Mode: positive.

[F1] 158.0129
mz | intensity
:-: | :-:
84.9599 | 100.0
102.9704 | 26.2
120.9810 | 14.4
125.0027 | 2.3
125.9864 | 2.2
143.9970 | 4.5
Likely inorganic or metal-containing ion. Elutes at 0.8 min.

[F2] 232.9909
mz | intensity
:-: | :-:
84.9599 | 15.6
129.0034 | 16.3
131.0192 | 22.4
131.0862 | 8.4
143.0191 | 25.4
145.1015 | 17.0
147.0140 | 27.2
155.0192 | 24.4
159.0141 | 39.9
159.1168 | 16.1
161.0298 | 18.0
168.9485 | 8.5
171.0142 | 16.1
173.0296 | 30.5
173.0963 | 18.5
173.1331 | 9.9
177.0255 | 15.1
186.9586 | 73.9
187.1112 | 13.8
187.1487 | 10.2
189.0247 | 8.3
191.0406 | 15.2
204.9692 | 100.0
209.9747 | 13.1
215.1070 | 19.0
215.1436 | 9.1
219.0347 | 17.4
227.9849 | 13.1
Likely inorganic or metal-containing ion. This scan alone may not settle the call. Elutes at 0.8 min.

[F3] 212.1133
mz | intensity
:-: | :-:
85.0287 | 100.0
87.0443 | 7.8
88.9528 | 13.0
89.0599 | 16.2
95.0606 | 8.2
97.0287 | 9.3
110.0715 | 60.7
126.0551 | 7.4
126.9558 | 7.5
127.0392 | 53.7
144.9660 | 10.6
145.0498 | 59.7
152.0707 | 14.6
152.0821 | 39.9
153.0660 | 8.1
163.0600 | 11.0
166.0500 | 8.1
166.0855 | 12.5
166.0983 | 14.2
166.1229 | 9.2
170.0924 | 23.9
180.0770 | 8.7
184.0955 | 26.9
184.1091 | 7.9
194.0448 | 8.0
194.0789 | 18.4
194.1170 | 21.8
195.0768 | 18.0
Small ions: 170.0924 C7H12N3O2+, 166.0983 C8H12N3O+, 153.0660 C7H9N2O2+, 152.0821 C7H10N3O+, 110.0715 C5H8N3+, 95.0606 C5H7N2+, 89.0599 C4H9O2+. Possible markers: 110.0715 (histidine immonium), 89.0599 (polyethylene glycol unit). Elutes at 0.9 min.

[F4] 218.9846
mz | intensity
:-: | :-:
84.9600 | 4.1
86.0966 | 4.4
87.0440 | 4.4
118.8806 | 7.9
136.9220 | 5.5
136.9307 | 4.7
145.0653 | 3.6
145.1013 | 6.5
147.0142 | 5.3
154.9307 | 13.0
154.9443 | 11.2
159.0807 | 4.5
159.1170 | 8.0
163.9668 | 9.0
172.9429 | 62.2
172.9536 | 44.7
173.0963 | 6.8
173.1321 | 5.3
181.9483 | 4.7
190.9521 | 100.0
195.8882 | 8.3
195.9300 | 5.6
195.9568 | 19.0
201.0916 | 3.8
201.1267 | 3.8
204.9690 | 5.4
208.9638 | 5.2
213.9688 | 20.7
Likely inorganic or metal-containing ion. Elutes at 0.8 min.

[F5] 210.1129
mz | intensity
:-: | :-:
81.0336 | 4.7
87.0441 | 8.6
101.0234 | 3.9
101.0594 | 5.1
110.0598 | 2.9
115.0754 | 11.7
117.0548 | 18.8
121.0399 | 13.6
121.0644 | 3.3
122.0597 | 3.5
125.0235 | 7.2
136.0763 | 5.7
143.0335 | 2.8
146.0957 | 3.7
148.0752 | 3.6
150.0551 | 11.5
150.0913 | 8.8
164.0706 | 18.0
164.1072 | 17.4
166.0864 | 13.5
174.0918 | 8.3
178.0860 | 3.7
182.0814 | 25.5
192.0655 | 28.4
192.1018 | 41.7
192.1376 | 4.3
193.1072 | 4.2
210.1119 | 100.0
Ion C11H16NO3+, likely [M+H]+ of C11H15NO3; structure open. Elutes at 1.1 min.
Assigned peaks: 81.0336 = C5H5O+; 87.0441 = C4H7O2+; 101.0234 = C4H5O3+; 101.0594 = C5H9O2+; 110.0598 = C6H8NO+; 115.0754 = C6H11O2+; 117.0548 = C5H9O3+; 121.0644 = C8H9O+; 122.0597 = C7H8NO+; 125.0235 = C6H5O3+; 136.0763 = C8H10NO+; 146.0957 = C10H12N+; 148.0752 = C9H10NO+; 150.0551 = C8H8NO2+; 150.0913 = C9H12NO+; 164.0706 = C9H10NO2+; 164.1072 = C10H14NO+; 166.0864 = C9H12NO2+; 174.0918 = C11H12NO+; 178.0860 = C10H12NO2+; 182.0814 = C9H12NO3+; 192.1018 = C11H14NO2+; 210.1119 = C11H16NO3+ precursor

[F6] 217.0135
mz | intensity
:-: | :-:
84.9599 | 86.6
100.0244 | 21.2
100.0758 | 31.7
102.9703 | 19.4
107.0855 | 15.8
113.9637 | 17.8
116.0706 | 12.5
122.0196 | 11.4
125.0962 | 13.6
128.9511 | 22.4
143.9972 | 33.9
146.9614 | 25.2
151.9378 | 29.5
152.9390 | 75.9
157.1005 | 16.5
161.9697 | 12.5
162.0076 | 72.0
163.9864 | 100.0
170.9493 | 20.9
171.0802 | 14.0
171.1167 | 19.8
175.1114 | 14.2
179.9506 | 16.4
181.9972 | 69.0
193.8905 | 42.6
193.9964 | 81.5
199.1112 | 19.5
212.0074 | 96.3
Not annotated. Elutes at 0.8 min.

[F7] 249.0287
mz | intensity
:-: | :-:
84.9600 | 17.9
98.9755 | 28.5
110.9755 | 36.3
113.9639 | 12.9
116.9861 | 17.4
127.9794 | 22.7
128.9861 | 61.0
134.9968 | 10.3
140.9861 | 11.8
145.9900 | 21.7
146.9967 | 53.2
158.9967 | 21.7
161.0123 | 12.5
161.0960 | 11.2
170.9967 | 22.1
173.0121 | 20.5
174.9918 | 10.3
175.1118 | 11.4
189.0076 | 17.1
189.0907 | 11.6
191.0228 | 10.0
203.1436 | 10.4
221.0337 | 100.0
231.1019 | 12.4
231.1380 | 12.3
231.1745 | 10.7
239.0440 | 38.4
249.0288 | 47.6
Probably not a sample metabolite as such: calcium adduct ion, CaC7H13O7+. Elutes at 0.9 min.

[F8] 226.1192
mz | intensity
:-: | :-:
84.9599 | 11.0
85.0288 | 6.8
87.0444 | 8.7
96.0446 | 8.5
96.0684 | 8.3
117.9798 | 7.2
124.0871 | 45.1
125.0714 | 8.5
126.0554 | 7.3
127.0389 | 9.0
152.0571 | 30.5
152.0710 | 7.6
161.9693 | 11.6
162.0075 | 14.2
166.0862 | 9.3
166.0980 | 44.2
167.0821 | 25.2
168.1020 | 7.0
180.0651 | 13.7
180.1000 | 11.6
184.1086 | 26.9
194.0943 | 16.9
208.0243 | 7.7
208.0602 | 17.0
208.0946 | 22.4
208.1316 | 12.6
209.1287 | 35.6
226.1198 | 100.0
Mass differences fit C2H2O to 184.1086, C2H4O2 to 166.0980. Small ions: 167.0821 C8H11N2O2+, 166.0980 C8H12N3O+, 152.0710 C8H10NO2+, 127.0389 C6H7O3+, 126.0554 C6H8NO2+, 125.0714 C6H9N2O+, 124.0871 C6H10N3+, 96.0446 C5H6NO+, 87.0444 C4H7O2+, 85.0288 C4H5O2+. Elutes at 0.9 min.

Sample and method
Source given for the study: environmental samples
Mass spectrometer: Q Exactive
Material: coastal water dissolved organic matter (PPL extract)
Project: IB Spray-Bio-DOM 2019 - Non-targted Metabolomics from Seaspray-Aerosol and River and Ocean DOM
